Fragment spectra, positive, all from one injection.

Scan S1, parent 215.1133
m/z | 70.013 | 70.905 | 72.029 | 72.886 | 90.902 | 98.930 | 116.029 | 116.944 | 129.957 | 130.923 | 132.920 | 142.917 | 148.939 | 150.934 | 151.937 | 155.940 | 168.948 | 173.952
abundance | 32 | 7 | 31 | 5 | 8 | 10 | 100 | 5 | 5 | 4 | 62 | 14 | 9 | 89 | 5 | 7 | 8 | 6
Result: Reads as inorganic or metal-containing ion. Estimated probability 0.80. Retention 0.6 min.

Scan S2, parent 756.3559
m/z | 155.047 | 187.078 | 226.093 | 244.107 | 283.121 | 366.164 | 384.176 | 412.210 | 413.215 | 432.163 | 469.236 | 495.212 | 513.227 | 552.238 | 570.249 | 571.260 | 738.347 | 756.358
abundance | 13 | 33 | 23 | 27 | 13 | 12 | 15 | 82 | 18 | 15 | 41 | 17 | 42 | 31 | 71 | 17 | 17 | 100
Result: Candidate ion formulas, none certain: C35H54N3O15+ 0.16. Mass differences fit H2O to 738.347. Retention 1.5 min.

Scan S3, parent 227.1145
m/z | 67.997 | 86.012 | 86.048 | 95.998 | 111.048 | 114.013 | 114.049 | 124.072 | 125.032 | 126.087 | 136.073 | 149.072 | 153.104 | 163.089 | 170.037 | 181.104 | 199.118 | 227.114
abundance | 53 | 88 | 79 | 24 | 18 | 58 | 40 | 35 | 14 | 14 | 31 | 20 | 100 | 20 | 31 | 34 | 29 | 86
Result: Candidate ion formulas, none certain: C7H20N2O4P+ 0.16. Mass differences fit CO to 199.118. Retention 2.3 min.

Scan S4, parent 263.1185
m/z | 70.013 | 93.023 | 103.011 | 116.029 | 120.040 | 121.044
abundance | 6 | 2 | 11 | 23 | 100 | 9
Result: Candidate ion formulas, none certain: C9H19N4O3S+ 0.35. Retention 2.5 min.

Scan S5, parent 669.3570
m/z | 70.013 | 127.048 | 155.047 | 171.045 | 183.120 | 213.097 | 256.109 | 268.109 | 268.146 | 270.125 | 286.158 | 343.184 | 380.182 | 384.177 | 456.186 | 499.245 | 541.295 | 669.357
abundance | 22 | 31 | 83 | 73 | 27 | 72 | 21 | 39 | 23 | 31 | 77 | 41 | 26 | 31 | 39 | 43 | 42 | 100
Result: Unknown. Retention 2.6 min.

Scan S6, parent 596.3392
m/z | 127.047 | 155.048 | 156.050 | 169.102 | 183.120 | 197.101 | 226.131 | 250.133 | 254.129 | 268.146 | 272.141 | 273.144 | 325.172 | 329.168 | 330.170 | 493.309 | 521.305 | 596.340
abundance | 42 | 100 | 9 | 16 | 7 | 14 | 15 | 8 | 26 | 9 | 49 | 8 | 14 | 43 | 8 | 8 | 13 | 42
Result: Mass differences fit C2H5NO2 to 521.305. Low-mass fragments fit 169.102 C13H13+. Retention 2.7 min.

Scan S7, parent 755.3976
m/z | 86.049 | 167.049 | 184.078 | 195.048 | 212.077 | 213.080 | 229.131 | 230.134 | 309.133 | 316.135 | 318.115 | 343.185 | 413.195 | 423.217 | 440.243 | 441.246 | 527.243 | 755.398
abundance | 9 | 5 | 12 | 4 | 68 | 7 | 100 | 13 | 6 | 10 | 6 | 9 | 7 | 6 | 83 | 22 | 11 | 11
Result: Unknown. Retention 2.9 min.

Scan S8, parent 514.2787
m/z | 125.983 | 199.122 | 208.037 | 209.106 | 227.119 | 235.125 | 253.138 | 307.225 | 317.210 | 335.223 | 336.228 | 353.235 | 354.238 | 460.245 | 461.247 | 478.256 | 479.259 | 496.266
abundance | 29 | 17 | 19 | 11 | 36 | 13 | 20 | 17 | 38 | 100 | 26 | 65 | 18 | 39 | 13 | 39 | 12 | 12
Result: Candidate ion formulas, none certain: C25H44N3O4S2+ 0.09. Mass differences fit H2O to 496.266, 2 H2O to 478.256, 3 H2O to 460.245. Retention 3.4 min.

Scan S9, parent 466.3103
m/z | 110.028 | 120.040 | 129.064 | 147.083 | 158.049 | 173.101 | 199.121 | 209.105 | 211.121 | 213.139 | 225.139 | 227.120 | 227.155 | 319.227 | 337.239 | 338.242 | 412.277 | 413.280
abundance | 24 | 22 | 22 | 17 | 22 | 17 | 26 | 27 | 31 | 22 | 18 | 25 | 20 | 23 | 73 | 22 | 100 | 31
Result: Mass differences fit 3 H2O to 412.277. Retention 3.5 min.

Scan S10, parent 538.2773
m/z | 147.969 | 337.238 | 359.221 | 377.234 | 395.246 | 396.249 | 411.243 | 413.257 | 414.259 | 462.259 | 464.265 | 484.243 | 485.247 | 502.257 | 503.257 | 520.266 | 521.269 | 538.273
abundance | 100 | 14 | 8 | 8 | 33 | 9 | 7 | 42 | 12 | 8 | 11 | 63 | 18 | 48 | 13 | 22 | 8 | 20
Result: Mass differences fit H2O to 520.266, 2 H2O to 502.257, 3 H2O to 484.243. Retention 3.6 min.

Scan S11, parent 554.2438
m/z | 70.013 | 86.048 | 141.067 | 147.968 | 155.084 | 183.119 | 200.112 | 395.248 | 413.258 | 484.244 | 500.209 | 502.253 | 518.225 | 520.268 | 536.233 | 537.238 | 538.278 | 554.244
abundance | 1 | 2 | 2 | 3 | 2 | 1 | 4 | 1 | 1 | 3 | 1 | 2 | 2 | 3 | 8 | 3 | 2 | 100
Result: Mass differences fit H2O to 536.233, 3 H2O to 500.209. Retention 3.6 min.

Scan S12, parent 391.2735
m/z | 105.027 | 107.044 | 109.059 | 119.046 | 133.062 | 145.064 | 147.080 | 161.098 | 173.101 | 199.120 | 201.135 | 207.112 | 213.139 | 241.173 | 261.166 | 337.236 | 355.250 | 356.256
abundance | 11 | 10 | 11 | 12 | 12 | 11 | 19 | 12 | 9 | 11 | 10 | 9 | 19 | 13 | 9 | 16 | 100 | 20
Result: Mass differences fit 2 H2O to 355.250. Retention 3.8 min.

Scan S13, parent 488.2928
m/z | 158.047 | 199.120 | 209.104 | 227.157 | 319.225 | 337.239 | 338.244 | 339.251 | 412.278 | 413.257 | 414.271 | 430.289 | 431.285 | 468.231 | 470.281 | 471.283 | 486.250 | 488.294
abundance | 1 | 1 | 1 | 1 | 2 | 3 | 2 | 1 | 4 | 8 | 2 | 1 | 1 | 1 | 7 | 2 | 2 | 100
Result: Mass differences fit H2O to 470.281, C2H5NO2 to 413.257. Retention 3.9 min.

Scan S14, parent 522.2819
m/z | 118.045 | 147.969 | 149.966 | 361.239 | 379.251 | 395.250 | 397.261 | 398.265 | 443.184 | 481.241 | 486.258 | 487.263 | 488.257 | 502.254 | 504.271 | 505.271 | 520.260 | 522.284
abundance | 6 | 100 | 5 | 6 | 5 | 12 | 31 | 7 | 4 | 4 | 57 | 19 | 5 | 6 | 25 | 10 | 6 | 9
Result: Mass differences fit H2O to 504.271, 2 H2O to 486.258. Retention 3.9 min.

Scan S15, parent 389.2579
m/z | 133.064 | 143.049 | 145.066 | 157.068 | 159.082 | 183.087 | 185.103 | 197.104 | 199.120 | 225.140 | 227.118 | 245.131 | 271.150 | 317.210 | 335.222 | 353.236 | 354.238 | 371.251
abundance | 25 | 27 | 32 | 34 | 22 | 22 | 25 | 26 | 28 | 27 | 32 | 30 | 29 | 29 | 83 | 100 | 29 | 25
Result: Mass differences fit 2 H2O to 353.236. Retention 4.0 min.

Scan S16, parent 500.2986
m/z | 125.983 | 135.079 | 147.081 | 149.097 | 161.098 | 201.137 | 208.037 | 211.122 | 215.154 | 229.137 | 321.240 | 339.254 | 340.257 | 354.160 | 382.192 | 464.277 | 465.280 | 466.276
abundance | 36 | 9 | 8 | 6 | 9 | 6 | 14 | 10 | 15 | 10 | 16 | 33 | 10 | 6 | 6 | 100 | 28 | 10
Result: Mass differences fit 2 H2O to 464.277. Low-mass fragments fit 149.097 C10H13O+. Retention 4.0 min.

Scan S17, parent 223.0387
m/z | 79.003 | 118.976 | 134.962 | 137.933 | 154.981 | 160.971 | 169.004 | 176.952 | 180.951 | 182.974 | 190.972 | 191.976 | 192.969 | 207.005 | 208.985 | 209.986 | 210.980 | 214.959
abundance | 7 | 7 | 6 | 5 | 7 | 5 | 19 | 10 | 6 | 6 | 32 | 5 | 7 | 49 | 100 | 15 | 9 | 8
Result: Reads as inorganic or metal-containing ion. Estimated probability 0.80. Retention 4.0 min.

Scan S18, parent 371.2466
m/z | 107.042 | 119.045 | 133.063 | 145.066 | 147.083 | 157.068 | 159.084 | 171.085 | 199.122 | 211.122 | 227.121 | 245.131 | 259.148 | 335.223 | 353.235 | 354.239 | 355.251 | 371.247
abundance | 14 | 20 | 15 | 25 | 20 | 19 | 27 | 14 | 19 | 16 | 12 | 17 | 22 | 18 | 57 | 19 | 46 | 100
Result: Mass differences fit H2O to 353.235, 2 H2O to 335.223. Retention 4.1 min.

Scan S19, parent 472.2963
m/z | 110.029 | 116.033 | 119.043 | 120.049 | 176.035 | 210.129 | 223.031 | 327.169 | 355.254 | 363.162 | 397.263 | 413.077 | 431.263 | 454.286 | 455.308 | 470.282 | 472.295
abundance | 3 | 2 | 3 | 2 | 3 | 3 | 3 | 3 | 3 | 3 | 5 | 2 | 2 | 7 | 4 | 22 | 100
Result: Mass differences fit H2O to 454.286, C2H5NO2 to 397.263. Low-mass fragments fit 116.033 C4H6NO3+. Retention 4.3 min.

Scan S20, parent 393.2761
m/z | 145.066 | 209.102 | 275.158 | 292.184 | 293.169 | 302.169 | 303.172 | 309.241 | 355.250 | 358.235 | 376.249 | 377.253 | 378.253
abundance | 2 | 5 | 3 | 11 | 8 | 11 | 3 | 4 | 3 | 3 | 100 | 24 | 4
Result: Candidate ion formulas, none certain: C22H37N2O4+ 0.77. Mass differences fit NH3 to 376.249. Retention 4.4 min.

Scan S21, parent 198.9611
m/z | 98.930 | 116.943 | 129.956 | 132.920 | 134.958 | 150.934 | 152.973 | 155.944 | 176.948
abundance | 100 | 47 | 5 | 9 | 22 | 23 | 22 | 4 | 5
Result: Reads as inorganic or metal-containing ion. Estimated probability 0.80. Retention 4.6 min.

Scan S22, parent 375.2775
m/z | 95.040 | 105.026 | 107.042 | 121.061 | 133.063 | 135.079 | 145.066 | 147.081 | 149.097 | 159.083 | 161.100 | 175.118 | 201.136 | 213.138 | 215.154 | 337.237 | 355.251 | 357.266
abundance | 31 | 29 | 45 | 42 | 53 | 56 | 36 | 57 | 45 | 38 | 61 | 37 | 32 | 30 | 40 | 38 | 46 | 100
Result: Mass differences fit H2O to 357.266. Low-mass fragments fit 149.097 C10H13O+. Retention 4.7 min.

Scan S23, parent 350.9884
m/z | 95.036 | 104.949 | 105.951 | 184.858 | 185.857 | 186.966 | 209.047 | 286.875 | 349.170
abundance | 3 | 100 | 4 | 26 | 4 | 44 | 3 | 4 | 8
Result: Reads as inorganic or metal-containing ion. Estimated probability 0.80. Retention 6.1 min.

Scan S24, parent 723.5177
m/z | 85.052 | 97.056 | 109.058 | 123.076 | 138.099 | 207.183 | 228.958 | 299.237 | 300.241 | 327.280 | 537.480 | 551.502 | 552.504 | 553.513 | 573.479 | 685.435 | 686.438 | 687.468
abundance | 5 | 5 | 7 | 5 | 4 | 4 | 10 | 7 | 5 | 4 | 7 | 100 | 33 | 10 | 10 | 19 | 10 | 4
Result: Likely formula C38H75O10P ([M+H]+, ion C38H76O10P+). Likely class: Glycerophospholipids. Estimated probability 0.89. Retention 6.1 min.
Peaks: 551.502: C35H67O4+; 299.237: C21H31O+

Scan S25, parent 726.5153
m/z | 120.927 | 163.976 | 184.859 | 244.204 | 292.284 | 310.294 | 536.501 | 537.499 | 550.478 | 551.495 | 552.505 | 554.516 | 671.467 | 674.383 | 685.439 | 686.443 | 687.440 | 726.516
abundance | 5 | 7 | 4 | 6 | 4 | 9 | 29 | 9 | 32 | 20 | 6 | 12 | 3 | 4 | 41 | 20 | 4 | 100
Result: Tentative composition C38H73NNaO10+. A better scan would help confirm this. Estimated probability 0.81. Retention 6.6 min.
Peaks: 726.516: C38H73NNaO10+ (precursor); 554.516: C34H68NO4+; 550.478: C32H65NNaO4+; 537.499: C36H66NaO+

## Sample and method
Species: Xenorhabdus hominickii
MS platform: impact HD
Sample: extract: methanol; setting: growth temperature 28 C; strain: DSM 17903; medium: DSMZ medium 514
Project: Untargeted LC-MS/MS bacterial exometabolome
